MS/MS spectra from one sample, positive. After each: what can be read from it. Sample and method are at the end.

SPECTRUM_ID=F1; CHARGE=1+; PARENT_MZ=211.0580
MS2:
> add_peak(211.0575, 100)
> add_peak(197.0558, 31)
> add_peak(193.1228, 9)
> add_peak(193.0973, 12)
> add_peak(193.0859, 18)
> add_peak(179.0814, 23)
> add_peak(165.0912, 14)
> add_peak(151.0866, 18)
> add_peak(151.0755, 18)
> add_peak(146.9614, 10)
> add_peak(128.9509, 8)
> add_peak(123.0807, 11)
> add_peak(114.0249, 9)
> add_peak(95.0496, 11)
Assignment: Fragments with one fitting formula: 95.0496 C6H7O+. Eluted at 186 s.

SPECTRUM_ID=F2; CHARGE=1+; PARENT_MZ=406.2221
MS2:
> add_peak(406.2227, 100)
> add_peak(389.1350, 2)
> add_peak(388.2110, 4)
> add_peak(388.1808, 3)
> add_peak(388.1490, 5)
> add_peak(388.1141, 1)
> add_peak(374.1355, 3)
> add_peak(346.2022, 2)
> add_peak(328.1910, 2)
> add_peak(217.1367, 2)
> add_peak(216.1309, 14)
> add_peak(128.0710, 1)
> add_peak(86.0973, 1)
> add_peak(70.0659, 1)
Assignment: Best ion formula, uncertain: C22H32NO6+. Eluted at 187 s.

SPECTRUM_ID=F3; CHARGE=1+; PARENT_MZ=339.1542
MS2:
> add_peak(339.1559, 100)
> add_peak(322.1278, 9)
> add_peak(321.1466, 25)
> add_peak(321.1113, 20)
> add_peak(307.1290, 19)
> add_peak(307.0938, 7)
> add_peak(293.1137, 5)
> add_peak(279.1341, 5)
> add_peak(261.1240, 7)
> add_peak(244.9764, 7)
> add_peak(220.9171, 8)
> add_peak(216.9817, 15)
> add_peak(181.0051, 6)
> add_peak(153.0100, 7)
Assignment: Best ion formula, uncertain: C16H23N2O6+. This scan alone may not settle the call. Eluted at 187 s.

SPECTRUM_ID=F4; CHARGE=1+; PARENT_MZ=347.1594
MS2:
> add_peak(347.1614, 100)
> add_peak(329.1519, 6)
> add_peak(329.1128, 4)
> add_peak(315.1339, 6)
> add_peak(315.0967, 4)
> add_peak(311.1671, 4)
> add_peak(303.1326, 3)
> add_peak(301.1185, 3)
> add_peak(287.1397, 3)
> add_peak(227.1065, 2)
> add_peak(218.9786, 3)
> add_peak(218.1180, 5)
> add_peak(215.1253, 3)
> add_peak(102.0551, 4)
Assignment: Ion C18H23N2O5+, likely [M+H]+ of C18H22N2O5; structure open. This scan alone may not settle the call. Estimated probability 0.80. Eluted at 187 s.
Assigned peaks: 347.1614 precursor; 315.1339 C17H19N2O4+ (loss of CH4O); 301.1185 C16H17N2O4+ (loss of C2H6O); 287.1397 C16H19N2O3+ (loss of C2H4O2); 227.1065 C15H15O2+ (loss of C3H8N2O3); 218.1180 C13H16NO2+ (loss of C5H7NO3); 102.0551 C4H8NO2+

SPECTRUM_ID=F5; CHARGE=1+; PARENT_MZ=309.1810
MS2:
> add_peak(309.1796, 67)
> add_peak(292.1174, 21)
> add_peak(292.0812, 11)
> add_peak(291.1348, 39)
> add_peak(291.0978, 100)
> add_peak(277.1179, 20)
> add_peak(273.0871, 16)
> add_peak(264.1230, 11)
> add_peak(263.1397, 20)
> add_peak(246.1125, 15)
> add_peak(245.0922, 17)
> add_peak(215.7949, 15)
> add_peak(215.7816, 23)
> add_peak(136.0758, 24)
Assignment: Ion C16H25N2O4+, likely [M+H]+ of C16H24N2O4; structure open. Eluted at 188 s.

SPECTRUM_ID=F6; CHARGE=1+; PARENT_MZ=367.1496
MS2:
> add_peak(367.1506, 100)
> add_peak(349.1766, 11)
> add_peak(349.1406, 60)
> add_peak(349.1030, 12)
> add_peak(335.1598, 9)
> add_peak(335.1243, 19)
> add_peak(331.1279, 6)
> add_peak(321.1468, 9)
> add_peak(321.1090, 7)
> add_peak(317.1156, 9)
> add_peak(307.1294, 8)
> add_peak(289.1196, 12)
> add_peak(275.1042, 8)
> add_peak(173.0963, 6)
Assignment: Ion C17H23N2O7+, likely [M+H]+ of C17H22N2O7; structure open. This scan alone may not settle the call. Estimated probability 0.75. Eluted at 189 s.
Assigned peaks: 367.1506 precursor; 349.1406 C17H21N2O6+ (loss of H2O); 335.1243 C16H19N2O6+ (loss of CH4O); 321.1090 C15H17N2O6+ (loss of C2H6O); 307.1294 C15H19N2O5+ (loss of C2H4O2); 289.1196 C15H17N2O4+ (loss of C2H6O3); 275.1042 C14H15N2O4+ (loss of C3H8O3); 173.0963 C12H13O+ (loss of C5H10N2O6)

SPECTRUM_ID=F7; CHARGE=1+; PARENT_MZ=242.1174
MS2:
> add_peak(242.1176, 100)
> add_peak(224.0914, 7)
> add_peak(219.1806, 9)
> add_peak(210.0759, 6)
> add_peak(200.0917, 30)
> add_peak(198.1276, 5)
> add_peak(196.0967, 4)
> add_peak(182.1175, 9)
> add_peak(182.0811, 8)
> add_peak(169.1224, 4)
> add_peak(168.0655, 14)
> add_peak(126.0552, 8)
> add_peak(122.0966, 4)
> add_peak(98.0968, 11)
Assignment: Best ion formula, uncertain: C15H16NO2+. This scan alone may not settle the call. Eluted at 191 s.

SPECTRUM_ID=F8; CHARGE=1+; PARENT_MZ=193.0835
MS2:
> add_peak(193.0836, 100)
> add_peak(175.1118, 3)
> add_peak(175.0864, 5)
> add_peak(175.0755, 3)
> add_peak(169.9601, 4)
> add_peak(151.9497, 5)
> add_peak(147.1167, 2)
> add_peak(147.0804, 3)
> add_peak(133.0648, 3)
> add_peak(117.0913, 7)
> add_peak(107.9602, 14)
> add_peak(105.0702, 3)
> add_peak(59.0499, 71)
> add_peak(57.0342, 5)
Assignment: Ion C9H14NaO3+, likely [M+Na]+ of C9H14O3; structure open. This scan alone may not settle the call. Estimated probability 0.72. Eluted at 191 s.
Assigned peaks: 193.0836 precursor; 117.0913 C6H13O2+ (loss of C3HNaO); 59.0499 C3H7O+ (loss of C6H7NaO2); 57.0342 C3H5O+ (loss of C6H9NaO2)

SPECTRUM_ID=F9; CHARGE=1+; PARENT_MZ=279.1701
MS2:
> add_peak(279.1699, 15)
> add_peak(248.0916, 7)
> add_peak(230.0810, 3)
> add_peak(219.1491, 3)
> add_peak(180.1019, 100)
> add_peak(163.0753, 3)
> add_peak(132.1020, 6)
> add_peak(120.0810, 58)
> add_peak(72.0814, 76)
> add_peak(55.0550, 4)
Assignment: Tentatively COC(=O)C(Cc1ccccc1)NC(=O)C(N)C(C)C or a related isomer (C15H22N2O3, [M+H]+). Estimated probability 0.51. Eluted at 191 s.
Assigned peaks: 279.1699 precursor; 180.1019 C10H14NO2+ (loss of C5H9NO); 132.1020 C6H14NO2+ (loss of C9H9NO); 120.0810 C8H10N+ (loss of C7H13NO3); 72.0814 C4H10N+; 55.0550 C4H7+
Chance of each structure for C15H22N2O3 [M+H]+: COC(=O)C(Cc1ccccc1)NC(=O)C(N)C(C)C 0.35; methyl 2-(2-aminopentanoylamino)-3-phenylpropanoate, CCCC(N)C(=O)NC(Cc1ccccc1)C(=O)OC 0.08; something else 0.57

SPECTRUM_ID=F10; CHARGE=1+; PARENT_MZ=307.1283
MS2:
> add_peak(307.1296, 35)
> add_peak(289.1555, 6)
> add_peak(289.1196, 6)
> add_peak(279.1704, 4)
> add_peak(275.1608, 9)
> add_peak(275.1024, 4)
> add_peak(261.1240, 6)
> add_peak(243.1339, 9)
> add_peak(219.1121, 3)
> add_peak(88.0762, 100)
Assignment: The ion is C15H19N2O5+. This scan alone may not settle the call. Estimated probability 0.94. Eluted at 192 s.
Assigned peaks: 307.1296 precursor; 289.1196 C15H17N2O4+ (loss of H2O); 275.1024 C14H15N2O4+ (loss of CH4O); 261.1240 C14H17N2O3+ (loss of CH2O2); 88.0762 C4H10NO+

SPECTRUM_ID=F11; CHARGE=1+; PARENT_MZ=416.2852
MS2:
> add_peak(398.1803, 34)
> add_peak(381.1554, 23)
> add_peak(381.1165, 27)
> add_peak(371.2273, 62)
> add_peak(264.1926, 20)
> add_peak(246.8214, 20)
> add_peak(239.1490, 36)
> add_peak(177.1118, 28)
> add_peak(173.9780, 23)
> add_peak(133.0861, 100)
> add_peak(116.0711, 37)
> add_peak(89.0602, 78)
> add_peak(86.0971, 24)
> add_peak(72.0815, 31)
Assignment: Best ion formula, uncertain: C18H42NO9+. This scan alone may not settle the call. Estimated probability 0.82. Eluted at 193 s.
Assigned peaks: 371.2273 C16H35O9+ (loss of C2H7N); 239.1490 C10H23O6+ (loss of C8H19NO3); 177.1118 C8H17O4+; 133.0861 C6H13O3+; 89.0602 C4H9O2+

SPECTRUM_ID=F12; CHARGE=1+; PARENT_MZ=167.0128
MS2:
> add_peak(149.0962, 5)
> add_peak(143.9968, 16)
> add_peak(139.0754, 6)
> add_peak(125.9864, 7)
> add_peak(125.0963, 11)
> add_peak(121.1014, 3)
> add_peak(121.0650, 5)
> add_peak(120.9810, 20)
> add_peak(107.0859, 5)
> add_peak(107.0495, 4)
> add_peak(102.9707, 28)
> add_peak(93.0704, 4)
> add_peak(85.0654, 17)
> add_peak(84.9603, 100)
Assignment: Likely inorganic or metal-containing ion. Estimated probability 0.80. Eluted at 193 s.

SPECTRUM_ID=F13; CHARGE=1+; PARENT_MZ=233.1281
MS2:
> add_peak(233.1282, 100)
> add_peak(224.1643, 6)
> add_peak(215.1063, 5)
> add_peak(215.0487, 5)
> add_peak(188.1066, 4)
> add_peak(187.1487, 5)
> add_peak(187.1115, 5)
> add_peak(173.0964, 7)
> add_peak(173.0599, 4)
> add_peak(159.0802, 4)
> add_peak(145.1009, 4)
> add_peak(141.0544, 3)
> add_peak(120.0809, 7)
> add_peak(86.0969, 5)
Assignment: Best ion formula, uncertain: C13H17N2O2+. Estimated probability 0.66. Eluted at 194 s.
Assigned peaks: 233.1282 precursor; 188.1066 C12H14NO+ (loss of CH3NO); 173.0964 C12H13O+ (loss of CH4N2O); 173.0599 C11H9O2+ (loss of C2H8N2); 159.0802 C11H11O+ (loss of C2H6N2O); 145.1009 C11H13+ (loss of C2H4N2O2); 120.0809 C8H10N+ (loss of C5H7NO2); 86.0969 C5H12N+ (loss of C8H5NO2)

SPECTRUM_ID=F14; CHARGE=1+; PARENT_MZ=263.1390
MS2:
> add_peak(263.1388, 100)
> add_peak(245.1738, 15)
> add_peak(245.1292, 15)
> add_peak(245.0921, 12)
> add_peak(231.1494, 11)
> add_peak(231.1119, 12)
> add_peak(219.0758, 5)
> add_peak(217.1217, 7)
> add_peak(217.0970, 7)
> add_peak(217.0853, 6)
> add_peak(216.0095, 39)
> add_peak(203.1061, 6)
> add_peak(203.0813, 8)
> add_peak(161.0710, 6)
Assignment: Best ion formula, uncertain: C14H19N2O3+. May be an in-source fragment. Eluted at 194 s.

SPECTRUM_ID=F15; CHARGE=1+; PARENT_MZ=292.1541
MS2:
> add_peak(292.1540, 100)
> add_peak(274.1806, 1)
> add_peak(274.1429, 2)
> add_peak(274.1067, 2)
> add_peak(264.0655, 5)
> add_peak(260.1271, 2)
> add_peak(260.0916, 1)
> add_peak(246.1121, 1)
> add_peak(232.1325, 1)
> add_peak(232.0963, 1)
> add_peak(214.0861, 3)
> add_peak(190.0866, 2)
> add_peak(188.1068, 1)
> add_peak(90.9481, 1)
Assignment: Best ion formula, uncertain: C16H22NO4+. Eluted at 194 s.

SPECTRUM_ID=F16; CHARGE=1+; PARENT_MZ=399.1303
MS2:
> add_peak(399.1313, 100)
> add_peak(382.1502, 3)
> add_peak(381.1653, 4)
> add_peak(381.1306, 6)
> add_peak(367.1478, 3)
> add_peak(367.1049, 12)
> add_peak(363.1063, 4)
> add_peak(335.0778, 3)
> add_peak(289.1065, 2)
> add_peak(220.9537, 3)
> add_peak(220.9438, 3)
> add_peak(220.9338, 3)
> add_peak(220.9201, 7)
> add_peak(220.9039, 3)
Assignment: Neutral losses: CH4O to 367.1049. Eluted at 194 s.

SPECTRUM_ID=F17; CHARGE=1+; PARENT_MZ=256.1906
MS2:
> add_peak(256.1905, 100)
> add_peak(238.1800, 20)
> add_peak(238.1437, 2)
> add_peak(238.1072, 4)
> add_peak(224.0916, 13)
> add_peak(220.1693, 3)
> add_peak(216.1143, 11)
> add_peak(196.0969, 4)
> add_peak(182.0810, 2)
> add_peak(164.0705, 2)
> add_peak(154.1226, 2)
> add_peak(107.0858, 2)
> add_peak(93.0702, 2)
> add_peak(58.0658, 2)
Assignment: Best ion formula, uncertain: C14H26NO3+. Eluted at 196 s.

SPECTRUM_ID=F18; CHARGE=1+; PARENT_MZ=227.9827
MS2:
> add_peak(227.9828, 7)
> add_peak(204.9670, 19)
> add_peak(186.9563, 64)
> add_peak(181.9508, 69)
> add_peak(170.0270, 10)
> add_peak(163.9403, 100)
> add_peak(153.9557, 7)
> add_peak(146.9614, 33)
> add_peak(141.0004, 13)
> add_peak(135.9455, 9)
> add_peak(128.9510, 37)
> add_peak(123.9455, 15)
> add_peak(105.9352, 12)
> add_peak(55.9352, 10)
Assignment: Likely inorganic or metal-containing ion. Estimated probability 0.80. Eluted at 196 s.

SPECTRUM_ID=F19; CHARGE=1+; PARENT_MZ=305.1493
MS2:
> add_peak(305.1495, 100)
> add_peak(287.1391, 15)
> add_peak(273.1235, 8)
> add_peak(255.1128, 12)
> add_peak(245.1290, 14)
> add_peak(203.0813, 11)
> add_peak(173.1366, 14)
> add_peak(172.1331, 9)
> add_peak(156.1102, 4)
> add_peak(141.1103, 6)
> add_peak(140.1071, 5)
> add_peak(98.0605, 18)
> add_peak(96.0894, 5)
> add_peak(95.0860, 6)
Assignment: Best ion formula, uncertain: C16H21N2O4+. Estimated probability 0.72. Eluted at 197 s.
Assigned peaks: 305.1495 precursor; 287.1391 C16H19N2O3+ (loss of H2O); 273.1235 C15H17N2O3+ (loss of CH4O); 255.1128 C15H15N2O2+ (loss of CH6O2); 245.1290 C14H17N2O2+ (loss of C2H4O2); 203.0813 C11H11N2O2+ (loss of C5H10O2); 140.1071 C8H14NO+ (loss of C8H7NO3); 98.0605 C5H8NO+; 95.0860 C7H11+

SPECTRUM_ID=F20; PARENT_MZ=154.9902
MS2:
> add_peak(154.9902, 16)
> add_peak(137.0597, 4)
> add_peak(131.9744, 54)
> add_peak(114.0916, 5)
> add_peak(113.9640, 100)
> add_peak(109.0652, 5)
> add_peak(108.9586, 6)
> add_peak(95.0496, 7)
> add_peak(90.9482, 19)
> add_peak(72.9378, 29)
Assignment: Likely inorganic or metal-containing ion. Estimated probability 0.80. Eluted at 199 s.

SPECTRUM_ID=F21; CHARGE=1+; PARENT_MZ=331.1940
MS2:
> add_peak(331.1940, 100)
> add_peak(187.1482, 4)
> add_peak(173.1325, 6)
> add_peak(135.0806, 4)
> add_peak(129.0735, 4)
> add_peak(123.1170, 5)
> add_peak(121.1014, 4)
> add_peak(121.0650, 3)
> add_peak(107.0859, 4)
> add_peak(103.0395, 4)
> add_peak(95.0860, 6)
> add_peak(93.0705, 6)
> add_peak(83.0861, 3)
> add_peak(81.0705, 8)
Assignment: Tentative formulas, best first: C17H31O4S+ (score 0.89, explains 96%). If right, neutral C17H30O4S, [M+H]+. Assuming C17H31O4S+: fragments: 187.1482 C14H19+, 173.1325 C13H17+, 135.0806 C9H11O+, 129.0735 C7H13S+, 123.1170 C9H15+, 121.1014 C9H13+, 121.0650 C8H9O+, 107.0859 C8H11+, 103.0395 C4H7O3+, 95.0860 C7H11+, 93.0705 C7H9+, 83.0861 C6H11+, 81.0705 C6H9+. Eluted at 199 s.

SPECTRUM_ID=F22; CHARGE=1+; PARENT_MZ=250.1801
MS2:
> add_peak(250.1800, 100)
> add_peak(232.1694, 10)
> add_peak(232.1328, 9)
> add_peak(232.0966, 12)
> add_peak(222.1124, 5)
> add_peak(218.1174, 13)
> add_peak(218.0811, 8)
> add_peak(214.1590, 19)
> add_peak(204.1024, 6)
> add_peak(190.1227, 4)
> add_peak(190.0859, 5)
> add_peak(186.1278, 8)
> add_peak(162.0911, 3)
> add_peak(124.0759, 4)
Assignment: Ion C15H24NO2+, likely [M+H]+ of C15H23NO2; structure open. Eluted at 200 s.

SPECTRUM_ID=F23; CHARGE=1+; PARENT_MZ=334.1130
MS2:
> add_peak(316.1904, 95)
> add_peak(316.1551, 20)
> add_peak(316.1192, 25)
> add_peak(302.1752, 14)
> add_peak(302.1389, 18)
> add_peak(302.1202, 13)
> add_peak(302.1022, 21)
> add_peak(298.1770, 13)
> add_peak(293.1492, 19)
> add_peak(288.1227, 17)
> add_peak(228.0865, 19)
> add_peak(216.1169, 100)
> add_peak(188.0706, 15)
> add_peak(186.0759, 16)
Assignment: Best ion formula, uncertain: C13H20NO9+. This scan alone may not settle the call. Eluted at 201 s.

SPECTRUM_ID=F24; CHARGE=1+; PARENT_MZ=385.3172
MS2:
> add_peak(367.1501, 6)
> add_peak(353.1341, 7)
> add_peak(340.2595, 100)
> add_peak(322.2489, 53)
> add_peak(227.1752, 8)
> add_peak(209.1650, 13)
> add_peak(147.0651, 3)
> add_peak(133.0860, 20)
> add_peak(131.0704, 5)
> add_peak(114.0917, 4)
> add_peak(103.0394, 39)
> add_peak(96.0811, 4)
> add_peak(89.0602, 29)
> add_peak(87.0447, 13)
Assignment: Neutral losses: C2H7N to 340.2595. Fragments with one fitting formula: 133.0860 C6H13O3+, 103.0394 C4H7O3+, 89.0602 C4H9O2+, 87.0447 C4H7O2+. Eluted at 202 s.

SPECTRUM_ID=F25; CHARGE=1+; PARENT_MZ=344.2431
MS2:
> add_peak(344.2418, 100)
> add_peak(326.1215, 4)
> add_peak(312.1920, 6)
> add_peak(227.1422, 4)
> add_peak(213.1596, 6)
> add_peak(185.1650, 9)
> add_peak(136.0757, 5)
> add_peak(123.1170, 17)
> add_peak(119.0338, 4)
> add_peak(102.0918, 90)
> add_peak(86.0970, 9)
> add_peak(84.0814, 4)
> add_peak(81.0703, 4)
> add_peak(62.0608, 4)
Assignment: Best ion formula, uncertain: C18H34NO5+. Estimated probability 0.69. Eluted at 203 s.
Assigned peaks: 344.2418 precursor; 136.0757 C8H10NO+; 123.1170 C9H15+; 102.0918 C5H12NO+; 86.0970 C5H12N+; 84.0814 C5H10N+; 62.0608 C2H8NO+

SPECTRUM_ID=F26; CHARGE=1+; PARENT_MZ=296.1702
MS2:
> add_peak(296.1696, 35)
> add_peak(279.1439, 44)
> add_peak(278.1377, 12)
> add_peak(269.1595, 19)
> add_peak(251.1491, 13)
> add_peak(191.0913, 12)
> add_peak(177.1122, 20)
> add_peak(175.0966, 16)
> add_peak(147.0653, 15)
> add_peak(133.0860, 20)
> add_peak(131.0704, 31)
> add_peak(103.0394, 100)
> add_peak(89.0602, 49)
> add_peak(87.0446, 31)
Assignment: [M+NH4]+ of C12H22O7; best candidate, uncertain: 1,4,7,10,13,16-hexaoxacyclooctadecan-2-one, O=C1COCCOCCOCCOCCOCCO1. Estimated probability 0.64. Eluted at 204 s.
Assigned peaks: 296.1696 precursor; 279.1439 C12H23O7+ (loss of NH3); 269.1595 C11H25O7+ (loss of HCN); 251.1491 C11H23O6+ (loss of CH3NO); 191.0913 C8H15O5+ (loss of C4H11NO2); 177.1122 C8H17O4+ (loss of C4H9NO3); 175.0966 C8H15O4+ (loss of C4H11NO3); 147.0653 C6H11O4+ (loss of C6H15NO3); 133.0860 C6H13O3+ (loss of C6H13NO4); 131.0704 C6H11O3+ (loss of C6H15NO4); 103.0394 C4H7O3+ (loss of C8H19NO4); 89.0602 C4H9O2+; 87.0446 C4H7O2+
Chance of each structure for C12H22O7 [M+NH4]+: 1,4,7,10,13,16-hexaoxacyclooctadecan-2-one, O=C1COCCOCCOCCOCCOCCO1 0.64; something else 0.36

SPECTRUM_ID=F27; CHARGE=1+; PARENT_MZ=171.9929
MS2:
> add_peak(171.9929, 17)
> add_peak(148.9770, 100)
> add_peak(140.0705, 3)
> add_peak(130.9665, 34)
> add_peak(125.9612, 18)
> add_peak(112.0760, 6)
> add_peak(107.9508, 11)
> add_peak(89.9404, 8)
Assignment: Likely inorganic or metal-containing ion. Estimated probability 0.80. Eluted at 204 s.

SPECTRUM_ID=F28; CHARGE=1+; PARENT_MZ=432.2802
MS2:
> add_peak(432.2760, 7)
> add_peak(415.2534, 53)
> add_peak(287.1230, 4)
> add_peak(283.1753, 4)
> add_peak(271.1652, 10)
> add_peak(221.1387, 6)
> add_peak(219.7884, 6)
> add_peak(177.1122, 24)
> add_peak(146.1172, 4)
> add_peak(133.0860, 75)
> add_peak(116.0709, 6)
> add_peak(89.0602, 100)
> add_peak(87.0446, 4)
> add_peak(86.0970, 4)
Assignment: Likely Nonaethylene glycol, OCCOCCOCCOCCOCCOCCOCCOCCOCCO (C18H38O10, [M+NH4]+). Likely class: Organooxygen compounds. Estimated probability 0.86. Eluted at 204 s.
Assigned peaks: 432.2760 precursor; 415.2534 C18H39O10+ (loss of NH3); 283.1753 C12H27O7+ from *OCCOCCOCCOCCOCCOCCO; 221.1387 C10H21O5+ from *CCOCCOCCOCCOCCO; 177.1122 C8H17O4+ from *CCOCCOCCOCCO; 133.0860 C6H13O3+ from *CCOCCOCCO; 89.0602 C4H9O2+ from *CCOCCO
Chance of each structure for C18H38O10 [M+NH4]+: Nonaethylene glycol, OCCOCCOCCOCCOCCOCCOCCOCCOCCO 0.86; something else 0.14

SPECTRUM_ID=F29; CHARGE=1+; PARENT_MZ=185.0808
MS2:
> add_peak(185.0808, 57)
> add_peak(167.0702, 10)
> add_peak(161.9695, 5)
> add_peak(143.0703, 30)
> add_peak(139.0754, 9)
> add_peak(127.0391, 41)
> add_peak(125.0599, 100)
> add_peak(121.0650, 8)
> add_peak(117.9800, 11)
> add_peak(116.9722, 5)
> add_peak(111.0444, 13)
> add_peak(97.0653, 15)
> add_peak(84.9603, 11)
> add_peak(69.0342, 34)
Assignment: Ion C9H13O4+, likely [M+H]+ of C9H12O4; structure open. Estimated probability 0.87. Eluted at 205 s.
Assigned peaks: 185.0808 precursor; 167.0702 C9H11O3+ (loss of H2O); 143.0703 C7H11O3+ (loss of C2H2O); 139.0754 C8H11O2+ (loss of CH2O2); 127.0391 C6H7O3+ (loss of C3H6O); 125.0599 C7H9O2+ (loss of C2H4O2); 121.0650 C8H9O+ (loss of CH2O2 + H2O); 111.0444 C6H7O2+ (loss of C3H6O2); 97.0653 C6H9O+ (loss of C3H4O3); 69.0342 C4H5O+ (loss of C5H8O3)

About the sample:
Source given for the study: environmental samples
Extract: PPL solid-phase extraction
Method: laboratory 8
Material: algae extract 15% in marine DOM
Study: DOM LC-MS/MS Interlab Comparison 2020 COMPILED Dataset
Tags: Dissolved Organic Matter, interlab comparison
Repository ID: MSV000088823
